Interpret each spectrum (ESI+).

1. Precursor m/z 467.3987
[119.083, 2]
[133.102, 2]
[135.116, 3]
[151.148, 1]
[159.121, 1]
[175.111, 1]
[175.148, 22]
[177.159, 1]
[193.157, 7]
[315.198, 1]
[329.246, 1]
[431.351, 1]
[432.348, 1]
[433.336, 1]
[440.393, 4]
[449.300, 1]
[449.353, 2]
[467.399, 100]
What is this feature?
Candidate ion formulas, none certain: C31H51N2O+, score 0.44. Retention 10.5 min.

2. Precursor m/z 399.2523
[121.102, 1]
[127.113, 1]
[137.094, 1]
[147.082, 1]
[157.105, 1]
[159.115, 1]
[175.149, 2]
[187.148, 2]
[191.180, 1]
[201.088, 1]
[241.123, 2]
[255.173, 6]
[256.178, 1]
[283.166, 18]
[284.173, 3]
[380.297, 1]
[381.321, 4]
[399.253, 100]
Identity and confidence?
Best ion formula, uncertain: C25H35O4+. Estimated probability 0.53. Retention 10.5 min.
Peak assignments: 399.253: precursor | 283.166: C19H23O2+ | 255.173: C18H23O+ | 241.123: C16H17O2+ | 201.088: C13H13O2+ | 191.180: C14H23+ | 187.148: C14H19+ | 175.149: C13H19+ | 159.115: C12H15+ | 147.082: C10H11O+ | 137.094: C9H13O+ | 127.113: C8H15O+

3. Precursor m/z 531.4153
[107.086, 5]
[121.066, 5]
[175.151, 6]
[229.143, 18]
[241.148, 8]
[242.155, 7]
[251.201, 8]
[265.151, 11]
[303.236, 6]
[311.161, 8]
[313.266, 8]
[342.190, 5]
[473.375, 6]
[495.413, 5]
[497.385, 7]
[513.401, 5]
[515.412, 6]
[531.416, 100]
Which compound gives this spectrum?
Best ion formula, uncertain: C32H55N2O4+. This ion alone may not settle the call. Estimated probability 0.83. Retention 10.5 min.
Peak assignments: 531.416: precursor | 513.401: C32H53N2O3+ | 473.375: C29H49N2O3+ | 313.266: C21H33N2+ | 265.151: C14H21N2O3+ | 251.201: C16H27O2+ | 242.155: C16H20NO+ | 229.143: C12H21O4+ | 121.066: C8H9O+ | 107.086: C8H11+

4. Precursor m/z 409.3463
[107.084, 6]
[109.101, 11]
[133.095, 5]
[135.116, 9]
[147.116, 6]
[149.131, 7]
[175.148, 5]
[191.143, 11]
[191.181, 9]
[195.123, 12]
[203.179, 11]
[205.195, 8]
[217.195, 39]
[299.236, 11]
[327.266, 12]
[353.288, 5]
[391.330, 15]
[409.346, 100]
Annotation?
Best ion formula, uncertain: C29H45O+. Estimated probability 0.81. Retention 10.6 min.
Peak assignments: 409.346: precursor | 327.266: C23H35O+ | 299.236: C21H31O+ | 217.195: C16H25+ | 205.195: C15H25+ | 203.179: C15H23+ | 191.181: C14H23+ | 191.143: C13H19O+ | 175.148: C13H19+ | 149.131: C11H17+ | 147.116: C11H15+ | 135.116: C10H15+ | 109.101: C8H13+ | 107.084: C8H11+

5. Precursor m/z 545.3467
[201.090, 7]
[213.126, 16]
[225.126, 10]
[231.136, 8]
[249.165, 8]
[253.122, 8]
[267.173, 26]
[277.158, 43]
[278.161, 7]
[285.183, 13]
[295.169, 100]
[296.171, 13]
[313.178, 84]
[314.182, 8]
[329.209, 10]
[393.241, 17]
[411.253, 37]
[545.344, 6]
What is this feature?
Ion C32H49O7+, likely [M+H]+ of C32H48O7; structure open. Class: Prenol lipids. Estimated probability 0.71. Retention 10.6 min.
Peak assignments: 545.344: precursor | 411.253: C26H35O4+ | 329.209: C21H29O3+ | 313.178: C20H25O3+ | 295.169: C20H23O2+ | 285.183: C19H25O2+ | 277.158: C20H21O+ | 267.173: C19H23O+ | 253.122: C17H17O2+ | 249.165: C19H21+ | 231.136: C15H19O2+ | 225.126: C16H17O+ | 213.126: C15H17O+ | 201.090: C13H13O2+

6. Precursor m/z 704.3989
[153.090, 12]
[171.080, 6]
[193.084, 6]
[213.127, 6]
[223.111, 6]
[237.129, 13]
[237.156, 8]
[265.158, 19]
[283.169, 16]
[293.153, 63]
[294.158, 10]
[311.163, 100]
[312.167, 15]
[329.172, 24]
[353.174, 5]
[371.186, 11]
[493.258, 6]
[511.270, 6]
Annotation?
Candidate ion formulas, none certain: C38H58NO11+, score 0.14. Retention 10.7 min.

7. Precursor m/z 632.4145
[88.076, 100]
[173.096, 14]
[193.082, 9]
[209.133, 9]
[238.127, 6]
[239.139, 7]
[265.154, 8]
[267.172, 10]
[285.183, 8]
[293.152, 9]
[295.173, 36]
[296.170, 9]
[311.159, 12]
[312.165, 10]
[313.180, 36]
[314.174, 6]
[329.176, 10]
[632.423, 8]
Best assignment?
Best ion formula, uncertain: C36H58NO8+. Estimated probability 0.54. Retention 10.7 min.
Peak assignments: 329.176: C20H25O4+ | 314.174: C19H24NO3+ | 313.180: C20H25O3+ | 312.165: C12H26NO8+ | 296.170: C12H26NO7+ | 295.173: C13H27O7+ | 293.152: C20H21O2+ | 285.183: C19H25O2+ | 267.172: C19H23O+ | 238.127: C9H20NO6+ | 209.133: C16H17+ | 173.096: C12H13O+ | 88.076: C4H10NO+

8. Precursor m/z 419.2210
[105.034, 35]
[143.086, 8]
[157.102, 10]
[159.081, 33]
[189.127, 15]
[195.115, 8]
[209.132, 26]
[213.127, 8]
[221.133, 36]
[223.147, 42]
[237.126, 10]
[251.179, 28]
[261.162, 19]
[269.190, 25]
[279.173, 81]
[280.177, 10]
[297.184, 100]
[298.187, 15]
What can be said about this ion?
Ion C27H31O4+, likely [M+H]+ of C27H30O4; structure open. Estimated probability 0.80. Retention 10.8 min.
Peak assignments: 297.184: C20H25O2+ | 279.173: C20H23O+ | 269.190: C19H25O+ | 261.162: C20H21+ | 251.179: C19H23+ | 237.126: C17H17O+ | 223.147: C17H19+ | 221.133: C17H17+ | 213.127: C15H17O+ | 209.132: C16H17+ | 195.115: C15H15+ | 189.127: C13H17O+ | 159.081: C11H11O+ | 157.102: C12H13+ | 143.086: C11H11+ | 105.034: C7H5O+

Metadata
Sample origin: Euphorbia cyparissias
MS platform: Maxis II q-TOF
Preparation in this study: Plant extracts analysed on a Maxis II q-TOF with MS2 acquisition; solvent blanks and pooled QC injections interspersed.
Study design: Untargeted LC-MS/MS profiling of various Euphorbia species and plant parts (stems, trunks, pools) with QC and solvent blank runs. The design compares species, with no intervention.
Dataset: Various plant parts
